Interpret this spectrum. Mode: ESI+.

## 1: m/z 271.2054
271.2054; 1.000 = C19H27O+ precursor
253.1951; 0.213 = C19H25+ (loss of H2O)
197.1325; 0.106 = C15H17+ (loss of C4H10O)
173.1323; 0.122 = C13H17+ (loss of C6H10O)
171.1169; 0.117 = C13H15+
169.1012; 0.114 = C13H13+
167.0337; 0.343
159.1164; 0.107 = C12H15+
157.1013; 0.222 = C12H13+
149.0963; 0.116 = C10H13O+
143.0854; 0.238 = C11H11+
131.0488; 0.258 = C9H7O+
119.0857; 0.107 = C9H11+
109.1013; 0.142 = C8H13+
ID: Composition C19H27O+; not identified further. Confidence 1.00. RT 5.5 min.
Ranked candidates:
- Dehydroepiandrosterone, CC12CCC3C(CC=C4CC(O)CCC43C)C1CCC2=O as [M+H-H2O]+ 0.45
- CC12CCC3C(=CC=C4CCCCC43C)C1CCC2=O as [M+H]+ 0.23
- CC12CCC3C(CC(O)C4=CCCCC43C)C1CCC2=O as [M+H-H2O]+ 0.06
- not listed 0.26

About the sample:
Source: Mus musculus
MS platform: Q Exactive
Latitude and longitude as deposited: 40.10 N, 107.25 W
Material: feces
Method: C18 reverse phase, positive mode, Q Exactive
Setting: chronic disruption of rhythms
Strain: C57BL/6N
Time: day 48
Social defeat: SD
Treatment: vehicle (borate-buffered saline)
Study: ONR Primary - Stool
Tags: GNPS, stool, sleep, metabolomics
